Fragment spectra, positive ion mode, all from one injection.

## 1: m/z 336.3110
89.0599:100 97.0648:6[C6H9O+] 101.0599:6[C5H9O2+] 107.0702:5[C4H11O3+] 115.0759:7[C6H11O2+] 123.0807:8 133.0863:16 151.0968:76[C6H15O4+]
Assignment: Likely Triethylene Glycol Monododecyl Ether, CCCCCCCCCCCCOCCOCCOCCO or a close isomer (C18H38O4, [M+NH4]+). Likely class: Organooxygen compounds. Eluted at 6.4 min.
Chance of each structure for C18H38O4 [M+NH4]+: Triethylene Glycol Monododecyl Ether, CCCCCCCCCCCCOCCOCCOCCO 0.76; 2-[2-(2-dodecan-2-yloxyethoxy)ethoxy]ethanol, CCCCCCCCCCC(C)OCCOCCOCCO 0.05; 2-[2-(2-dodecan-3-yloxyethoxy)ethoxy]ethanol, CCCCCCCCCC(CC)OCCOCCOCCO 0.04; none of these 0.15

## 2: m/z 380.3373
89.0599:100 107.0706:8[C4H11O3+] 133.0863:60 151.0972:9[C6H15O4+] 177.1127:7 195.1233:50[C8H19O5+]
Assignment: [M+NH4]+ of C20H42O5; a weak lead is 3,6,9,12-Tetraoxatetracosan-1-ol, CCCCCCCCCCCCOCCOCCOCCOCCO or something close to it. Likely class: Organooxygen compounds. Eluted at 6.4 min.
Chance of each structure for C20H42O5 [M+NH4]+: 3,6,9,12-Tetraoxatetracosan-1-ol, CCCCCCCCCCCCOCCOCCOCCOCCO 0.69; 2-[2-[2-(2-dodecan-2-yloxyethoxy)ethoxy]ethoxy]ethanol, CCCCCCCCCCC(C)OCCOCCOCCOCCO 0.09; 2-[2-[2-(2-dodecan-3-yloxyethoxy)ethoxy]ethoxy]ethanol, CCCCCCCCCC(CC)OCCOCCOCCOCCO 0.06; none of these 0.16

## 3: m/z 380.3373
89.0599:100 90.0633:8 107.0705:9[C4H11O3+] 133.0864:53 134.0894:6 151.0962:6[C6H15O4+] 177.1125:7 195.1234:49[C8H19O5+] 196.1262:7
Assignment: [M+NH4]+ of C20H42O5; a weak lead is 3,6,9,12-Tetraoxatetracosan-1-ol, CCCCCCCCCCCCOCCOCCOCCOCCO or something close to it. Likely class: Organooxygen compounds. Eluted at 6.4 min.
Chance of each structure for C20H42O5 [M+NH4]+: 3,6,9,12-Tetraoxatetracosan-1-ol, CCCCCCCCCCCCOCCOCCOCCOCCO 0.69; 2-[2-[2-(2-dodecan-2-yloxyethoxy)ethoxy]ethoxy]ethanol, CCCCCCCCCCC(C)OCCOCCOCCOCCO 0.09; 2-[2-[2-(2-dodecan-3-yloxyethoxy)ethoxy]ethoxy]ethanol, CCCCCCCCCC(CC)OCCOCCOCCOCCO 0.06; none of these 0.16

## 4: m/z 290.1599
57.0704:15[C4H9+] 71.0859:15[C5H11+] 85.1018:7[C6H13+] 95.0857:9[C7H11+] 97.0651:17[C6H9O+] 101.0599:22[C5H9O2+] 109.0647:15[C7H9O+] 111.0442:18[C6H7O2+] 113.0597:7[C6H9O2+] 121.1014:10[C9H13+] 123.0805:18 123.1171:6[C9H15+] 127.0757:37[C7H11O2+] 139.1124:15[C9H15O+] 167.1068:17[C10H15O2+] 169.0862:100[C9H13O3+] 185.1180:8[C10H17O3+] 227.1281:12[C12H19O4+ (CH5NO2 lost)]
Assignment: C13H24NO6+; most likely C13H20O6 as [M+NH4]+. No structure assigned. Eluted at 6.4 min.
Chance of each structure for C13H20O6 [M+NH4]+: 6,8-dioxotridecanedioic acid, O=C(O)CCCCC(=O)CC(=O)CCCCC(=O)O 0.05; CCC1CC(=O)OC(C)CC(=O)OC(C)CC(=O)O1 0.03; CC(C)(CC(=O)CC(=O)CC(C)(C)C(=O)O)C(=O)O (in silico) 0.03; none of these 0.89

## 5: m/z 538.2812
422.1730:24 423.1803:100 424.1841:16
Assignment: Candidate ion formulas, none certain: C31H40NO7+, score 0.51; C26H45NNaO7S+, score 0.16. Eluted at 6.5 min.

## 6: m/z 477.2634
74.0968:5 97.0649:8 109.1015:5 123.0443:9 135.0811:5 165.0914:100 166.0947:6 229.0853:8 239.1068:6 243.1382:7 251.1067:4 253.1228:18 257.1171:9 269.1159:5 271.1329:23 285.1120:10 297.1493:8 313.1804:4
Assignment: Fragments with one fitting formula: 123.0443 C7H7O2+, 97.0649 C6H9O+, 74.0968 C4H12N+. Candidate ion formulas, none certain: C22H41N2O7S+, score 0.18. Eluted at 6.5 min.

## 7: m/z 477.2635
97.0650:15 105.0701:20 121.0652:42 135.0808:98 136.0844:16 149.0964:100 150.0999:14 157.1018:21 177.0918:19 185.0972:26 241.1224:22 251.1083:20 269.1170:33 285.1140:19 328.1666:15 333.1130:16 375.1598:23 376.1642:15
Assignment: Fragments with one fitting formula: 157.1018 C12H13+, 149.0964 C10H13O+, 135.0808 C9H11O+, 121.0652 C8H9O+, 105.0701 C8H9+, 97.0650 C6H9O+. Eluted at 6.6 min.

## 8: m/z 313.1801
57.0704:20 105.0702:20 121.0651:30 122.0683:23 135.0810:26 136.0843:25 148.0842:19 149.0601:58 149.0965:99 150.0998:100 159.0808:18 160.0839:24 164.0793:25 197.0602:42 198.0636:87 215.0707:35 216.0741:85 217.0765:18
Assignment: Tentative composition C20H25O3+. Some main peaks are unassigned, so the spectrum may be mixed. Eluted at 6.7 min.

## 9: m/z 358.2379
121.0651:8[C8H9O+] 135.0810:15[C9H11O+] 137.0969:7[C9H13O+] 147.0808:12[C10H11O+] 149.0964:100[C10H13O+] 159.0808:14[C11H11O+] 163.0755:11[C10H11O2+] 165.0910:12[C10H13O2+] 177.0915:8[C11H13O2+] 197.0600:29 215.0708:94[C13H11O3+] 216.0737:9 253.1223:10 257.1174:8[C16H17O3+] 271.1321:14 313.1800:36[C20H25O3+ (C2H7N lost)] 314.1843:6 327.1588:9
Assignment: Tentative composition C22H32NO3+. Eluted at 6.7 min.

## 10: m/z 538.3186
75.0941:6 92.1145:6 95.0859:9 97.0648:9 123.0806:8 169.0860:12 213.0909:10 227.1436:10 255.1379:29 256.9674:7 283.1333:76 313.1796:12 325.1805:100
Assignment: Fragments with one fitting formula: 97.0648 C6H9O+, 95.0859 C7H11+. Candidate ion formulas, none certain: C32H44NO6+, score 0.16. Eluted at 6.7 min.

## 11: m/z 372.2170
299.1299:11 309.1483:5[C20H21O3+ (C2H9NO lost)] 327.1594:100[C20H23O4+ (C2H7N lost)] 328.1632:13
Assignment: Tentative composition C22H30NO4+. Eluted at 6.7 min.

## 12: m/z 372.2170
299.1281:12[C18H19O4+ (C4H11N lost)] 300.1322:4 309.1487:4[C20H21O3+ (C2H9NO lost)] 327.1595:100[C20H23O4+ (C2H7N lost)] 328.1628:46 329.1659:6
Assignment: Tentative composition C22H30NO4+. Eluted at 6.7 min.

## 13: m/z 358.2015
299.1277:12[C18H19O4+ (C3H9N lost)] 327.1594:100[C20H23O4+ (CH5N lost)] 328.1622:12
Assignment: Tentative composition C21H28NO4+. Eluted at 6.7 min.

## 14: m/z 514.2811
177.0914:89[C11H13O2+] 178.0950:5 193.0867:4[C11H13O3+] 219.1382:100[C14H19O2+] 220.1421:8 247.0969:8[C14H15O4+] 247.1332:68[C15H19O3+] 248.1371:6 261.1487:7[C16H21O3+] 289.1437:28[C17H21O4+]
Assignment: Tentative composition C29H40NO7+. Eluted at 6.7 min.
Chance of each structure for C29H36O7 [M+NH4]+: CCCc1c(OCCCOc2ccc(C(C)=O)c(O)c2CC2CC2)ccc2c1OC(C(=O)OC)CC2 0.04; C=CCc1c(OCCCOc2ccc3c(c2CCC)OC(C(=O)OC)CC3)ccc(C(C)=O)c1OC 0.04; CCCc1c(OCCCOc2ccc(C(C)=O)c(OC)c2CC2CC2)ccc2c1OC(C(=O)O)CC2 0.03; none of these 0.89

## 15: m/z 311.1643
149.0966:5[C10H13O+] 197.0970:6[C14H13O+] 223.1121:27[C16H15O+ (C4H8O2 lost)] 224.1158:9 227.1065:10[C15H15O2+ (C5H8O lost)] 233.0968:5[C17H13O+ (C3H10O2 lost)] 241.1226:23[C16H17O2+ (C4H6O lost)] 242.1260:6 250.0997:8 251.1068:100[C17H15O2+ (C3H8O lost)] 252.1103:36 253.1225:13[C17H17O2+ (C3H6O lost)] 265.1591:5[C19H21O+ (CH2O2 lost)] 269.1171:6[C17H17O3+ (C3H6 lost)] 283.1691:5[C19H23O2+ (CO lost)] 293.1545:8[C20H21O2+ (H2O lost)] 294.1573:5 311.1642:24[C20H23O3+ (precursor)]
Assignment: C20H23O3+; most likely C20H22O3 as [M+H]+. No structure assigned. Eluted at 6.7 min.
Chance of each structure for C20H22O3 [M+H]+: 3,6-dihydroxy-1,1,10-trimethyl-7-propan-2-ylanthracen-2-one, Cc1c2c(cc3cc(C(C)C)c(O)cc13)C(C)(C)C(=O)C(O)=C2 0.12; CC(C)C1=CC2=CC=C3C(C)(C)C(=O)C=CC3(C)C2=C(O)C1=O (in silico) 0.03; none of these 0.85

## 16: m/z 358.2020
163.0755:7[C10H11O2+] 299.1282:13[C18H19O4+ (C3H9N lost)] 300.1318:4 309.1480:6[C20H21O3+ (CH7NO lost)] 327.1595:100[C20H23O4+ (CH5N lost)] 328.1629:44 329.1654:4
Assignment: Tentative composition C21H28NO4+. Eluted at 6.7 min.

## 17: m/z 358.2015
163.0754:5[C10H11O2+] 299.1281:12[C18H19O4+ (C3H9N lost)] 309.1492:5[C20H21O3+ (CH7NO lost)] 327.1594:100[C20H23O4+ (CH5N lost)] 328.1627:47 329.1645:4
Assignment: Tentative composition C21H28NO4+. Eluted at 6.8 min.

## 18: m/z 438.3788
89.0598:100 90.0632:7 133.0863:63 134.0896:7 151.0971:5[C6H15O4+] 177.1121:6 195.1234:4[C8H19O5+] 239.1488:12[C10H23O6+]
Assignment: C23H52NO6+; most likely C23H48O6 as [M+NH4]+. No structure assigned. Likely class: Organooxygen compounds. Eluted at 6.8 min.
Chance of each structure for C23H48O6 [M+NH4]+: 2-[2-[2-[2-(2-tridecoxyethoxy)ethoxy]ethoxy]ethoxy]ethanol, CCCCCCCCCCCCCOCCOCCOCCOCCOCCO 0.13; CCCCCCCCCCCC(C)OCCOCCOCCOCCOCCO (in silico) 0.08; CCCCCCCC(CCCCC)OCCOCCOCCOCCOCCO 0.03; none of these 0.76

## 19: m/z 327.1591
67.8828:5 72.0977:6 91.8943:9 249.9153:6 281.1546:10[C19H21O2+ (CH2O2 lost)] 299.1280:43[C18H19O4+ (C2H4 lost)] 299.1603:13 309.1507:8 327.1594:100[C20H23O4+ (precursor)]
Assignment: C20H23O4+; most likely C20H22O4 as [M+H]+. No structure assigned. A better scan would help confirm this. Eluted at 6.8 min.

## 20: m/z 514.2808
177.0913:65[C11H13O2+] 178.0946:12 193.0863:5[C11H13O3+] 219.1382:100[C14H19O2+] 220.1415:24 247.0968:8[C14H15O4+] 247.1331:48[C15H19O3+] 248.1363:14 261.1489:6[C16H21O3+] 289.1436:22[C17H21O4+] 290.1467:7
Assignment: Likely C=C(C)C(=O)OCCOCCOc1ccc(C(C)(C)c2ccc(OCCOC(=O)C(=C)C)cc2)cc1 or a close isomer (C29H36O7, [M+NH4]+). A better scan would help confirm this. Eluted at 6.8 min.
Chance of each structure for C29H36O7 [M+NH4]+: C=C(C)C(=O)OCCOCCOc1ccc(C(C)(C)c2ccc(OCCOC(=O)C(=C)C)cc2)cc1 0.36; none of these 0.64

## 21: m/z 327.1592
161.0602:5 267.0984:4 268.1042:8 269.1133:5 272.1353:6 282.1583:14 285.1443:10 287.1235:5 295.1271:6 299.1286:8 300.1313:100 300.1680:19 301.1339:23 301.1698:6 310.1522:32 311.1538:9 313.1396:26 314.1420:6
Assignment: Likely metal adduct ion. Eluted at 6.8 min.

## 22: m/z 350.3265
89.0598:100 107.0703:5[C4H11O3+] 133.0866:13 151.0966:84[C6H15O4+]
Assignment: [M+NH4]+ of C19H40O4; a weak lead is 2-[2-(2-tridecoxyethoxy)ethoxy]ethanol, CCCCCCCCCCCCCOCCOCCOCCO or something close to it. Likely class: Organooxygen compounds. Eluted at 6.8 min.
Chance of each structure for C19H40O4 [M+NH4]+: 2-[2-(2-tridecoxyethoxy)ethoxy]ethanol, CCCCCCCCCCCCCOCCOCCOCCO 0.50; 2-[2-(2-tridecan-2-yloxyethoxy)ethoxy]ethanol, CCCCCCCCCCCC(C)OCCOCCOCCO 0.09; none of these 0.41

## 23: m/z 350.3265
89.0598:100 90.0633:7 95.0855:4[C7H11+] 133.0862:17 151.0968:66[C6H15O4+] 152.1004:8
Assignment: [M+NH4]+ of C19H40O4; a weak lead is 2-[2-(2-tridecoxyethoxy)ethoxy]ethanol, CCCCCCCCCCCCCOCCOCCOCCO or something close to it. Likely class: Organooxygen compounds. Eluted at 6.8 min.
Chance of each structure for C19H40O4 [M+NH4]+: 2-[2-(2-tridecoxyethoxy)ethoxy]ethanol, CCCCCCCCCCCCCOCCOCCOCCO 0.50; 2-[2-(2-tridecan-2-yloxyethoxy)ethoxy]ethanol, CCCCCCCCCCCC(C)OCCOCCOCCO 0.09; none of these 0.41

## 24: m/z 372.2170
299.1281:11[C18H19O4+ (C4H11N lost)] 309.1505:6 327.1594:100[C20H23O4+ (C2H7N lost)] 328.1620:11
Assignment: Tentative composition C22H30NO4+. Eluted at 6.8 min.

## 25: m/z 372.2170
299.1278:11[C18H19O4+ (C4H11N lost)] 300.1320:5 327.1594:100[C20H23O4+ (C2H7N lost)] 328.1626:50 329.1667:4
Assignment: Tentative composition C22H30NO4+. Eluted at 6.8 min.

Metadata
Sample origin: Homo sapiens
Acquired on: Q Exactive
Study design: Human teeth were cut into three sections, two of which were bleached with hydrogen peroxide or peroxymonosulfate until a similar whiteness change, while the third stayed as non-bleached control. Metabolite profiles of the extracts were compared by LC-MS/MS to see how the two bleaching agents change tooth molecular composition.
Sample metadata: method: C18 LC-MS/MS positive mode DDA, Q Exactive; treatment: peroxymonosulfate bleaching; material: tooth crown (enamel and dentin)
Study: phase 3 300 human teeth samples
Tags: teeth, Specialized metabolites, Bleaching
